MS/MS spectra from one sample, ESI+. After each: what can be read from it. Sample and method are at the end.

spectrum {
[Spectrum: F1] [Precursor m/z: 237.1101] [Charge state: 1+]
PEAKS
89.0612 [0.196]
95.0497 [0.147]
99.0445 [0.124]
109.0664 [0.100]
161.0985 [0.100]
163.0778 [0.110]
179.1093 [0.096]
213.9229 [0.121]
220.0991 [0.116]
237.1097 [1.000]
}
Best ion formula, uncertain: C11H18NaO4+. This spectrum alone may not be enough to confirm it. It comes off at 1.6 min.

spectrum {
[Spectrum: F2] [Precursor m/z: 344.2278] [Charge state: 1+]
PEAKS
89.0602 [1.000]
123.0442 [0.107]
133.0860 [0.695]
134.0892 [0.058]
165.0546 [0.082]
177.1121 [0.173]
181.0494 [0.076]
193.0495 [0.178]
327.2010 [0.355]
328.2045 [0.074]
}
Precursor loses NH3 to 327.2010. Likely heptaethylene glycol, OCCOCCOCCOCCOCCOCCOCCO (C14H30O8, [M+NH4]+). It comes off at 1.8 min.
Possible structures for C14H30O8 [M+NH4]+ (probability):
- heptaethylene glycol, OCCOCCOCCOCCOCCOCCOCCO (80%)
- other (20%)

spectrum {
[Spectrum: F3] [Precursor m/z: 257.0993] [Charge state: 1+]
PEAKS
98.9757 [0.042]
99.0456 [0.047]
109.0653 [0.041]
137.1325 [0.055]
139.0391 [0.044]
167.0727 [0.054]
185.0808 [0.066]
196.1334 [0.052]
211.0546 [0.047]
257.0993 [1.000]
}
Best ion formula, uncertain: C10H18NaO6+. Another ion of the same compound would help confirm this. It comes off at 1.7 min.

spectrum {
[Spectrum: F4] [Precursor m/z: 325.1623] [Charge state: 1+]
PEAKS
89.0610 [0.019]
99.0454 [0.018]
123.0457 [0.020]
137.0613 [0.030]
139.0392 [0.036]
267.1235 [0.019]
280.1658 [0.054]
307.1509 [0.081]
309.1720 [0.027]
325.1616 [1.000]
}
Fragments: 307.1509 C15H24NaO5+, 139.0392 C7H7O3+. C15H26NaO6+; most likely C15H26O6 as [M+Na]+. No structure assigned. It comes off at 1.7 min.

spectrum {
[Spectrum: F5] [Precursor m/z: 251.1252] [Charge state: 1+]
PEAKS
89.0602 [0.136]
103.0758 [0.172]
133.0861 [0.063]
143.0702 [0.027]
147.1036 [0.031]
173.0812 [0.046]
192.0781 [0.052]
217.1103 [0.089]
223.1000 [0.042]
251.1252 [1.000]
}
C12H20NaO4+; most likely C12H20O4 as [M+Na]+. No structure assigned. This scan alone may not settle the call. It comes off at 1.8 min.

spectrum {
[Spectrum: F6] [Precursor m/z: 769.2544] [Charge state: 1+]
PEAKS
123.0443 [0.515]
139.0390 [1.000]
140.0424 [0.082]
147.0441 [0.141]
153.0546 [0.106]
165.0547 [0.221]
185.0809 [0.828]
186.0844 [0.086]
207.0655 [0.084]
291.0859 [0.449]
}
Best ion formula, uncertain: C35H45O19+. It comes off at 1.7 min.

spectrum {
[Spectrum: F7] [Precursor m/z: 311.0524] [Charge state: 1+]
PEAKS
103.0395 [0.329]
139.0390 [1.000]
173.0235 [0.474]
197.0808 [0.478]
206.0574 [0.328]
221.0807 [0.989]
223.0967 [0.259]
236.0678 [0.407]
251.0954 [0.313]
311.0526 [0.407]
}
The ion is C15H12NaO6+. Another ion of the same compound would help confirm this. It comes off at 1.8 min.

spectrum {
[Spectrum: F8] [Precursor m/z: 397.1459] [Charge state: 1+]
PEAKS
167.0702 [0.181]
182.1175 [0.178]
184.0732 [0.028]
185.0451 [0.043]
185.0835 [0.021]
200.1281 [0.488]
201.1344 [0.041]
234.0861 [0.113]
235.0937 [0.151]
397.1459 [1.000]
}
Precursor loses C6H10O5 to 235.0937. Best ion formula, uncertain: C17H26NaO9+. This scan alone may not settle the call. It comes off at 1.8 min.

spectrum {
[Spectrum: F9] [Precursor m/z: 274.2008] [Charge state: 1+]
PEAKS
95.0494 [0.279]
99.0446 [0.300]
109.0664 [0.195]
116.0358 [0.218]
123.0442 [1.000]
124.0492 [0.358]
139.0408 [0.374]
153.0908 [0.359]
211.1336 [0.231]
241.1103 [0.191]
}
Likely inorganic or metal-containing ion. This scan alone may not settle the call. It comes off at 1.7 min.

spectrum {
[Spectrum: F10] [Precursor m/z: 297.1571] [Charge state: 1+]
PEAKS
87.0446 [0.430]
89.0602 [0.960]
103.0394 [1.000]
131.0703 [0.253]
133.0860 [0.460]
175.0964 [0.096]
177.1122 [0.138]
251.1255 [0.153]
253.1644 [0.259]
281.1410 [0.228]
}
Reads as magnesium adduct ion (MgC17H23NO2+). It comes off at 1.6 min.

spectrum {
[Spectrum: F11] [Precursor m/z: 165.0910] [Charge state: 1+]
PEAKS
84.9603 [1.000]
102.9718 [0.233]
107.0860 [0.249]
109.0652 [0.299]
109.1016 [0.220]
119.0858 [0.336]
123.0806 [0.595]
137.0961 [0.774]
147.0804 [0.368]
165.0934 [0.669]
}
Precursor loses H2O to 147.0804, CO to 137.0961, CH2O2 to 119.0858. Fragments with one fitting formula: 137.0961 C9H13O+, 119.0858 C9H11+, 109.0652 C7H9O+. No formula scored well. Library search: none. It comes off at 1.6 min.

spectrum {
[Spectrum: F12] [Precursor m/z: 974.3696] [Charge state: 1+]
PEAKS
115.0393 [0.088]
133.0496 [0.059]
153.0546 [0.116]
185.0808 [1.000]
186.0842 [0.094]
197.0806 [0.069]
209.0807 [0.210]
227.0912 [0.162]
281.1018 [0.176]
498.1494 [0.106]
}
Best ion formula, uncertain: C40H64NO26+. It comes off at 1.9 min.

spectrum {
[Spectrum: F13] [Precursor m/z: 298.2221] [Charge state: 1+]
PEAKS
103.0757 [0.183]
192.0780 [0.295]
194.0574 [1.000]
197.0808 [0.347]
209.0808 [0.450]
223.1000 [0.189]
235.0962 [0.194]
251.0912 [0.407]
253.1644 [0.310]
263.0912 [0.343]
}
Precursor loses C2H7N to 253.1644. The ion is C13H32NO6+. This scan alone may not settle the call. Some main peaks are unassigned, so the spectrum may be mixed. It comes off at 1.8 min.

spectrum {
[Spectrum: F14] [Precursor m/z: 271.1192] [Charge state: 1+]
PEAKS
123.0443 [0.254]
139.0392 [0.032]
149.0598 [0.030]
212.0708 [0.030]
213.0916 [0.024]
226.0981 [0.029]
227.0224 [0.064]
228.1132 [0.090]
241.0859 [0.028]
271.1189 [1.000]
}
Precursor loses HNCO to 228.1132, CH3NO to 226.0981. Fragments with one fitting formula: 139.0392 C7H7O3+, 123.0443 C7H7O2+. Ranked ion formulas (unconfirmed): C14H15N4O2+ 0.33. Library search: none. It comes off at 1.7 min.

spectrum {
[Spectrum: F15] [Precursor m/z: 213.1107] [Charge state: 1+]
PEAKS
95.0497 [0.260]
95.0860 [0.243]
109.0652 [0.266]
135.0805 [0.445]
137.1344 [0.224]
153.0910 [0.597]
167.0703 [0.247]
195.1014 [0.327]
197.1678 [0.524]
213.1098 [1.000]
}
Precursor loses H2O to 195.1014, C2H6O to 167.0703, C2H4O2 to 153.0910. Fragments with one fitting formula: 109.0652 C7H9O+, 95.0860 C7H11+, 95.0497 C6H7O+. No formula scored well. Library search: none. It comes off at 1.7 min.

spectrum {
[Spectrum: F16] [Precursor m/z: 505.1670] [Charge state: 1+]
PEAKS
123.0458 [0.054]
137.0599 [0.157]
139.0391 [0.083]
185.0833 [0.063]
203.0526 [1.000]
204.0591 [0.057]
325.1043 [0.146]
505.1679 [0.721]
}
Precursor loses C6H12O6 to 325.1043. Tentatively Hovetrichoside A, COc1cc(C(CO)C(OC2OC(CO)C(O)C(O)C2O)c2ccc(O)c(OC)c2)ccc1O or a related isomer (C23H30O11, [M+Na]+). Class: Stilbenes. It comes off at 1.7 min.
Possible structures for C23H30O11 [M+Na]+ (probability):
- Hovetrichoside A, COc1cc(C(CO)C(OC2OC(CO)C(O)C(O)C2O)c2ccc(O)c(OC)c2)ccc1O (62%)
- other (38%)

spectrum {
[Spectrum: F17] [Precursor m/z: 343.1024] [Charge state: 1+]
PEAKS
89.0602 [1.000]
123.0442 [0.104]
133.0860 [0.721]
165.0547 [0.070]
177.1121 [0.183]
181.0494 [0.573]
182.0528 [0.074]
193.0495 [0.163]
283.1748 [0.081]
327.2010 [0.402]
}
Precursor loses C6H10O5 to 181.0494. Tentatively COc1cc(C(=O)OCC2OC(O)C(O)C(O)C2O)cc(OC)c1O or a related isomer (C15H20O10, [M+H-H2O]+). This scan alone may not settle the call. It comes off at 1.8 min.
Possible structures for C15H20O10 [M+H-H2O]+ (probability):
- COc1cc(C(=O)OCC2OC(O)C(O)C(O)C2O)cc(OC)c1O (34%)
- Benzoic acid + 1O, 2MeO, O-Hex, COc1cc(C(=O)OC2OC(CO)C(O)C(O)C2O)cc(OC)c1O (5%)
- other (61%)

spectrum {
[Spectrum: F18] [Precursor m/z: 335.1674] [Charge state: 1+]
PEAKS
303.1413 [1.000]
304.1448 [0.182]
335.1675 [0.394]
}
Precursor loses CH4O to 303.1413. Ranked ion formulas (unconfirmed): C13H28NaO8+ 0.45; C19H27O3S+ 0.28. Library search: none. It comes off at 1.7 min.

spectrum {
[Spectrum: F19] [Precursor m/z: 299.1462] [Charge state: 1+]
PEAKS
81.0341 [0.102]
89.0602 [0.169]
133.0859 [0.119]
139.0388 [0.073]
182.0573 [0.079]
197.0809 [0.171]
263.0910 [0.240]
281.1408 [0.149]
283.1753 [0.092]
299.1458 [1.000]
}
Fragments with one fitting formula: 133.0859 C6H13O3+, 89.0602 C4H9O2+, 81.0341 C5H5O+. Often a marker: 133.0859 (polyethylene glycol unit), 89.0602 (polyethylene glycol unit); isomers are possible. No formula scored well. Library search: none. It comes off at 1.7 min.

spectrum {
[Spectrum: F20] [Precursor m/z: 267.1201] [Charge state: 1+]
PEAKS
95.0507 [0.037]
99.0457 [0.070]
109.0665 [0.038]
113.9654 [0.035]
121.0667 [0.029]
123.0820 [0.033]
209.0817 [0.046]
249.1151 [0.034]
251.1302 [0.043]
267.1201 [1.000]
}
Best ion formula, uncertain: C12H20NaO5+. This scan alone may not settle the call. It comes off at 1.6 min.

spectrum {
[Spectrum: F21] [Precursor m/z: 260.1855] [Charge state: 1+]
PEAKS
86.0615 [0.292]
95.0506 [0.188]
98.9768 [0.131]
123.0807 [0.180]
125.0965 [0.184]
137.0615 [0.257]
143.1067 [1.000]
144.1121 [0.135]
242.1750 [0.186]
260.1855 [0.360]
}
Precursor loses H2O to 242.1750. Best ion formula, uncertain: C13H26NO4+. This spectrum alone may not be enough to confirm it. It comes off at 1.7 min.

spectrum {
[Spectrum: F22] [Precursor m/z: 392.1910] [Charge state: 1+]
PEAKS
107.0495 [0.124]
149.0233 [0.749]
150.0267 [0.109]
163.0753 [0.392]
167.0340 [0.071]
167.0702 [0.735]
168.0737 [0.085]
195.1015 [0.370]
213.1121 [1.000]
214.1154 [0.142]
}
Peaks explained: 213.1121 C11H17O4+, 149.0233 C8H5O3+. Tentatively Dihydrosyringin, COc1cc(CCCO)cc(OC)c1OC1OC(CO)C(O)C(O)C1O or a related isomer (C17H26O9, [M+NH4]+). Class: Organooxygen compounds. It comes off at 1.8 min.
Possible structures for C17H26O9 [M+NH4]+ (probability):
- Dihydrosyringin, COc1cc(CCCO)cc(OC)c1OC1OC(CO)C(O)C(O)C1O (62%)
- other (38%)

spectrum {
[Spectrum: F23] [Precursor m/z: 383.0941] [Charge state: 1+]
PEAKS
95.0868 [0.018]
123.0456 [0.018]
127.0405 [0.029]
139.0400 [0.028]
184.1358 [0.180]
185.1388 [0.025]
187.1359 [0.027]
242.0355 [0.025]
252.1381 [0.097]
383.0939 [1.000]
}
Best ion formula, uncertain: C15H20NaO10+. This scan alone may not settle the call. It comes off at 1.6 min.

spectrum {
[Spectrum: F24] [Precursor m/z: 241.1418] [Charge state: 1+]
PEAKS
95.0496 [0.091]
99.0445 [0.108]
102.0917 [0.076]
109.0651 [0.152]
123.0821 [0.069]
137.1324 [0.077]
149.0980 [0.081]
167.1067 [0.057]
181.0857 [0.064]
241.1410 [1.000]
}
Fragments with one fitting formula: 137.1324 C10H17+, 109.0651 C7H9O+, 102.0917 C5H12NO+. No formula scored well. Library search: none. It comes off at 1.7 min.

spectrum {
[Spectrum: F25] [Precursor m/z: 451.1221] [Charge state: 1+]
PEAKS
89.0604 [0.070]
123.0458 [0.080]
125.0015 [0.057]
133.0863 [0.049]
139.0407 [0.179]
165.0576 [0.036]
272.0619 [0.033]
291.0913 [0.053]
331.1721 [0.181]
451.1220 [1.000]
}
Fragments with one fitting formula: 133.0863 C6H13O3+, 89.0604 C4H9O2+. Often a marker: 133.0863 (polyethylene glycol unit), 89.0604 (polyethylene glycol unit); isomers are possible. No formula scored well. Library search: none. It comes off at 1.7 min.

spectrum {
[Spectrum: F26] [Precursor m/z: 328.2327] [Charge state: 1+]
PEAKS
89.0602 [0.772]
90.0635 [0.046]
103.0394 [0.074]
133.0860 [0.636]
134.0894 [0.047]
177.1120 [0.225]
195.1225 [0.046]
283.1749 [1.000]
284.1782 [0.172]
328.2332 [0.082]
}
Precursor loses C2H7N to 283.1749. [M+NH4]+ of C14H30O7; best candidate, uncertain: CCOCCOCCOCCOCCOCCOCCO. Class: Organooxygen compounds. It comes off at 1.6 min.
Possible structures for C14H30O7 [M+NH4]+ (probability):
- CCOCCOCCOCCOCCOCCOCCO (62%)
- other (38%)

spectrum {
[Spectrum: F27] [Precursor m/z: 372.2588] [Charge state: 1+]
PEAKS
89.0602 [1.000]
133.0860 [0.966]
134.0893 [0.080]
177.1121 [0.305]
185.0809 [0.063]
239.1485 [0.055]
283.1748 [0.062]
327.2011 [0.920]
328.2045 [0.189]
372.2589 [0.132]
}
Precursor loses C2H7N to 327.2011. C16H38NO8+; most likely C16H34O8 as [M+NH4]+. No structure assigned. Class: Organooxygen compounds. It comes off at 1.8 min.
Possible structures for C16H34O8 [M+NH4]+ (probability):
- CCOCCOCCOCCOCCOCCOCCOCCO (30%)
- CCC(O)COCCOCCOCCOCCOCCOCCO (5%)
- other (65%)

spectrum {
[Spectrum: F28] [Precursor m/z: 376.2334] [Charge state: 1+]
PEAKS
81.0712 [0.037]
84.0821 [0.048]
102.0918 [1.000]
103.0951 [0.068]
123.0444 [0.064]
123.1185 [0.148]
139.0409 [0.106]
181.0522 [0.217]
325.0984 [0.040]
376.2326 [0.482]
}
Fragments with one fitting formula: 123.0444 C7H7O2+, 102.0918 C5H12NO+. Ranked ion formulas (unconfirmed): C18H34NO7+ 0.26. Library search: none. It comes off at 1.6 min.

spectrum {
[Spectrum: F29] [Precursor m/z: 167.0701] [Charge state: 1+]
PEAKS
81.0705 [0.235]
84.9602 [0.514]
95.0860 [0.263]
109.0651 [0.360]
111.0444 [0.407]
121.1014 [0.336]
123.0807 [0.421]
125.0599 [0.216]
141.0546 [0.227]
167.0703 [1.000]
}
Precursor loses C2H2O to 125.0599, C3H2O3 to 81.0705. The ion is C9H11O3+. It comes off at 1.9 min.

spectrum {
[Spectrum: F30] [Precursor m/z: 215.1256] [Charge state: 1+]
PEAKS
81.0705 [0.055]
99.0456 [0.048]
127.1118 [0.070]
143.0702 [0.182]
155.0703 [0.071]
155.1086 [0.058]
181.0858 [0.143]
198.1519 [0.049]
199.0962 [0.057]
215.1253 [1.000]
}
No formula scored well. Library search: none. It comes off at 1.8 min.

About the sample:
Source given for the study: environmental samples
MS platform: Q Exactive
Study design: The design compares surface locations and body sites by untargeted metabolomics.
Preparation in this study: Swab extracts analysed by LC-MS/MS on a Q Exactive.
Material: car surface swab
Project: MS Human habitat Group 3
Tags: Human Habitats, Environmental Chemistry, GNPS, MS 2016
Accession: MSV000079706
